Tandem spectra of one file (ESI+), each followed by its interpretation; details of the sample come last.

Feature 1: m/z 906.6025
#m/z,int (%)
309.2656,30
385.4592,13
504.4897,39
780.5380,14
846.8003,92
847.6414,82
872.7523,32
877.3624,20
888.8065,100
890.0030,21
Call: Ion formula probably C47H89NO13P+. Much of the strong signal is not assigned to this ion. It comes off at 3238 s.

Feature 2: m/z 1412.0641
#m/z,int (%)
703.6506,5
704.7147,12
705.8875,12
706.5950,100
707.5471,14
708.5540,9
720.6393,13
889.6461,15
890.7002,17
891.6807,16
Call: Ion formula probably C76H153N2O16P2+. This ion alone may not settle the call. Much of the strong signal is not assigned to this ion. It comes off at 3061 s.

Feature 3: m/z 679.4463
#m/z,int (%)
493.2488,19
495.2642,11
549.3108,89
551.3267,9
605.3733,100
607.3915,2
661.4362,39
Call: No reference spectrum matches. Formula candidates: C42H64O5P+, score 0.40; C32H63N4O11+, score 0.10. Neutral losses: H2O to 661.4362. It comes off at 3063 s.

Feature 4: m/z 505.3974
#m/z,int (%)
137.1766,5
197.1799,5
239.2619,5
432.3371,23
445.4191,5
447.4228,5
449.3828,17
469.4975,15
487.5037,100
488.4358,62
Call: Ion formula probably C30H53N2O4+. This scan alone may not settle the call. Much of the strong signal is not assigned to this ion. It comes off at 3059 s.

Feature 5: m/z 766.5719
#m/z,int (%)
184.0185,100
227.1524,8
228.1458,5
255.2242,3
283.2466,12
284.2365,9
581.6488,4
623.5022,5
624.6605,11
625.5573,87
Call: Ion formula probably C44H81NO7P+. This scan alone may not settle the call. Much of the strong signal is not assigned to this ion. It comes off at 3202 s.

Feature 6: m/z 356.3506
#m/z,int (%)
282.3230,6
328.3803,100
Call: Ion formula C22H46NO2+; adduct and structure open. Much of the strong signal is not assigned to this ion. It comes off at 3192 s.

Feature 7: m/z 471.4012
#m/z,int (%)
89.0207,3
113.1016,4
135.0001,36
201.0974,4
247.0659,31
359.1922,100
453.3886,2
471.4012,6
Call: Ion formula probably C28H55O5+. This scan alone may not settle the call. Much of the strong signal is not assigned to this ion. It comes off at 3204 s.

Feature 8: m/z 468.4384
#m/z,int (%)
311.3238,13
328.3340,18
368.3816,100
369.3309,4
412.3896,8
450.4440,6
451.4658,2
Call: Ion formula C29H58NO3+; adduct and structure open. This scan alone may not settle the call. Much of the strong signal is not assigned to this ion. It comes off at 3109 s.

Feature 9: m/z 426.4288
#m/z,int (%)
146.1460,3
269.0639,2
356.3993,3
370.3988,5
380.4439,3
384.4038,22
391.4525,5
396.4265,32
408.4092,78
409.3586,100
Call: Ion formula probably C27H56NO2+. This scan alone may not settle the call. Much of the strong signal is not assigned to this ion. It comes off at 3047 s.

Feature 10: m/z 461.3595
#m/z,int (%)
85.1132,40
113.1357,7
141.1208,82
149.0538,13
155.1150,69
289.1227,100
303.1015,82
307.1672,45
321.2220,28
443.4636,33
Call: Ion formula C29H49O4+; adduct and structure open. This scan alone may not settle the call. Much of the strong signal is not assigned to this ion. It comes off at 3160 s.

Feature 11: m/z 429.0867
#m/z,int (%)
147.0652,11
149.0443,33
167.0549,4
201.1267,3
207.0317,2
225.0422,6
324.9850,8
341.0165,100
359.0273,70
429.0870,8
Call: Likely siloxane background ion. Confidence 0.95. It comes off at 3092 s.

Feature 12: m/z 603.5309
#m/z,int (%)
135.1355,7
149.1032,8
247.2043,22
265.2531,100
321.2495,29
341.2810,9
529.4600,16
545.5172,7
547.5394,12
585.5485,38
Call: Ion formula probably C39H71O4+. It comes off at 3066 s.

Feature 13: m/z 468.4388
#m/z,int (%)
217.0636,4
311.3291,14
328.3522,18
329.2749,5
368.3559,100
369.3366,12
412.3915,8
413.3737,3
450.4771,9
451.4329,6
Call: Ion formula probably C29H58NO3+. It comes off at 3173 s.

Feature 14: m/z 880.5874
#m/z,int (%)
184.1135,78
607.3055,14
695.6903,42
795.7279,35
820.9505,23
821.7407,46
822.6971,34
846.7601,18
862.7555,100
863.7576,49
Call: Ion formula probably C45H87NO13P+. This scan alone may not settle the call. Much of the strong signal is not assigned to this ion. It comes off at 3073 s.

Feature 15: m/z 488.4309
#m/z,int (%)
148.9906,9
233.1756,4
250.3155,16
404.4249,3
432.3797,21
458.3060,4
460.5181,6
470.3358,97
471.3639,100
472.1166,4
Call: Ion formula probably C28H58NO5+. This scan alone may not settle the call. Much of the strong signal is not assigned to this ion. It comes off at 3209 s.

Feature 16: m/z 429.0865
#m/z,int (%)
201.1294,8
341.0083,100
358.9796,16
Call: Likely siloxane background ion. This scan alone may not settle the call. Confidence 0.93. It comes off at 3032 s.

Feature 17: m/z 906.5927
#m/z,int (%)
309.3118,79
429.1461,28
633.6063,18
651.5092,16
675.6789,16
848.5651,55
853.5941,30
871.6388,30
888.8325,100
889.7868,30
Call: Ion formula probably C47H87NO13P+. The selected precursor is its M+2 isotope peak. It comes off at 3100 s.

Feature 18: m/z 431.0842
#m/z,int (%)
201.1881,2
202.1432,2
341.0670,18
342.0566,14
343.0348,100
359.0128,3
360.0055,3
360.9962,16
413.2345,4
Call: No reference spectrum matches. Formula candidates: C15H19N4O9S+, score 0.10. It comes off at 3076 s.

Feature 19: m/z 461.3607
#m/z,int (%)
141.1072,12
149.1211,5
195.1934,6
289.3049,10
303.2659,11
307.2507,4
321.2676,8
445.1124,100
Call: Ion formula probably C29H49O4+. This scan alone may not settle the call. Much of the strong signal is not assigned to this ion. It comes off at 3099 s.

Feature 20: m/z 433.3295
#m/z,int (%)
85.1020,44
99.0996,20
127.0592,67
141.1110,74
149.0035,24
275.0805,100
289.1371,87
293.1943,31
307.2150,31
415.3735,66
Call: Ion formula C27H45O4+; adduct and structure open. This scan alone may not settle the call. Much of the strong signal is not assigned to this ion. It comes off at 3111 s.

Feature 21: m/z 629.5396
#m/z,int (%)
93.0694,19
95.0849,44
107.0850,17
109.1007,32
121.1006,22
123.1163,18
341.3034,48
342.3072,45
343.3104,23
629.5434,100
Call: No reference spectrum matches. No confident formula. Small ions: 123.1163 C9H15+, 121.1006 C9H13+, 109.1007 C8H13+, 107.0850 C8H11+, 95.0849 C7H11+, 93.0694 C7H9+. It comes off at 3103 s.

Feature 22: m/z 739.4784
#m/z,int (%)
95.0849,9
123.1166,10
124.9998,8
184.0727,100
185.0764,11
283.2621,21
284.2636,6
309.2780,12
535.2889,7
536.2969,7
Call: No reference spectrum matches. No confident formula. Small ions: 123.1166 C9H15+, 95.0849 C7H11+. It comes off at 3116 s.

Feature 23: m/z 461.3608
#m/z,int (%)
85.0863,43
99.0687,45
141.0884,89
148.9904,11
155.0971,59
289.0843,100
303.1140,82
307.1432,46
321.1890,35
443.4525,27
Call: Ion formula C29H49O4+; adduct and structure open. This scan alone may not settle the call. Much of the strong signal is not assigned to this ion. It comes off at 3236 s.

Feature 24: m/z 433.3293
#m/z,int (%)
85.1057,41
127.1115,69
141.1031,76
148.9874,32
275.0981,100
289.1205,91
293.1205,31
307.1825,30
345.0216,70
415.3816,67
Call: Ion formula probably C27H45O4+. It comes off at 3015 s.

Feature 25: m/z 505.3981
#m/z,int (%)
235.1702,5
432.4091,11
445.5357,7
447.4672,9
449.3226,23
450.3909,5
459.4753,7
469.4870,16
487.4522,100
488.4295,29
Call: Ion formula probably C30H53N2O4+. This scan alone may not settle the call. It comes off at 3121 s.

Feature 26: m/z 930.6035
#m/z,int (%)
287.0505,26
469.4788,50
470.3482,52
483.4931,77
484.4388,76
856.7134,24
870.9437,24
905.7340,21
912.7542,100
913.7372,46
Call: Ion formula probably C49H89NO13P+. This scan alone may not settle the call. It comes off at 3125 s.

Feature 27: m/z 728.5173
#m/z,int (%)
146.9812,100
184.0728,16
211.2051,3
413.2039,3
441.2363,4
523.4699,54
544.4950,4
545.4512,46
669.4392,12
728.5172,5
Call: Likely formula C38H76NO8P ([M+Na]+, ion C38H76NNaO8P+). Class: Glycerophospholipids. Confidence 0.90. It comes off at 3086 s.
Annotated peaks: 146.9812 = C2H5NaO4P+ | 441.2363 = C21H39NaO6P+ | 545.4512 = C33H62NaO4+ | 728.5172 = C38H76NNaO8P+ precursor

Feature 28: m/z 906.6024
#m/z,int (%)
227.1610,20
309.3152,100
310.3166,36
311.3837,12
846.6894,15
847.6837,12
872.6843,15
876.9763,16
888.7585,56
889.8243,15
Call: Ion formula probably C47H89NO13P+. This scan alone may not settle the call. Much of the strong signal is not assigned to this ion. It comes off at 3178 s.

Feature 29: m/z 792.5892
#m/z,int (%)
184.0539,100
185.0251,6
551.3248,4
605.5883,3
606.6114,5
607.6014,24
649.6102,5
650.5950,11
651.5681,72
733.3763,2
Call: Ion formula probably C46H83NO7P+. This scan alone may not settle the call. Confidence 0.70. It comes off at 3240 s.
Annotated peaks: 607.6014 = C40H79O3+ | 649.6102 = C42H81O4+ | 650.5950 = C45H78O2+• | 651.5681 = C44H75O3+

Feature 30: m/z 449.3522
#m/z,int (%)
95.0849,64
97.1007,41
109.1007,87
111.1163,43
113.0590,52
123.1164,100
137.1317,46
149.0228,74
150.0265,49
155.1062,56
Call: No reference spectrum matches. No confident formula. Small ions: 155.1062 C9H15O2+, 137.1317 C10H17+, 123.1164 C9H15+, 113.0590 C6H9O2+, 111.1163 C8H15+, 109.1007 C8H13+, 97.1007 C7H13+, 95.0849 C7H11+. It comes off at 3128 s.

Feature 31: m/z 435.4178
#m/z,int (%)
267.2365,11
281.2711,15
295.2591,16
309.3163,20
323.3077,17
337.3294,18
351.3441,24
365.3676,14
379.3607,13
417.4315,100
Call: Ion formula C29H55O2+; adduct and structure open. This scan alone may not settle the call. Much of the strong signal is not assigned to this ion. It comes off at 3199 s.

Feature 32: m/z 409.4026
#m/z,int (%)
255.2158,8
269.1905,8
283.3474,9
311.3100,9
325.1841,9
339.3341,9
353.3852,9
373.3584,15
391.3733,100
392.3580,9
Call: Ion formula C27H53O2+; adduct and structure open. This scan alone may not settle the call. Much of the strong signal is not assigned to this ion. It comes off at 3049 s.

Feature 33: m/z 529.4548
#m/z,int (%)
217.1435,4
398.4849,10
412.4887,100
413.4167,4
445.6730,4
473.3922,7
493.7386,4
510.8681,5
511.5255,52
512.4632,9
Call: Ion formula probably C30H61N2O5+. This ion alone may not settle the call. Much of the strong signal is not assigned to this ion. It comes off at 3212 s.

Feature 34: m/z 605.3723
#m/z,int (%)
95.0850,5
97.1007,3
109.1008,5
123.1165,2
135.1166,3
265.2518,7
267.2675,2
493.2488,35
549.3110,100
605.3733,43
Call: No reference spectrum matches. Formula candidates: C27H57O14+, score 0.43; C38H54O4P+, score 0.43; C28H53N4O10+, score 0.10. Neutral losses: C4H8 to 549.3110. Small ions: 95.0850 C7H11+. It comes off at 3243 s.

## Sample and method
Organism or sample type: Homo sapiens
Mass spectrometer: LTQ Orbitrap Velos
Method: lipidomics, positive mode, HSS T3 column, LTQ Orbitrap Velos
Extract: MPLEx chloroform phase (lipids)
Material: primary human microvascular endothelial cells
Treatment: icMERS-CoV infection
Time: 24 h
Data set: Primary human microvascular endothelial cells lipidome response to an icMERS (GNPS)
Keywords: omics, lipidomics, MERS-CoV
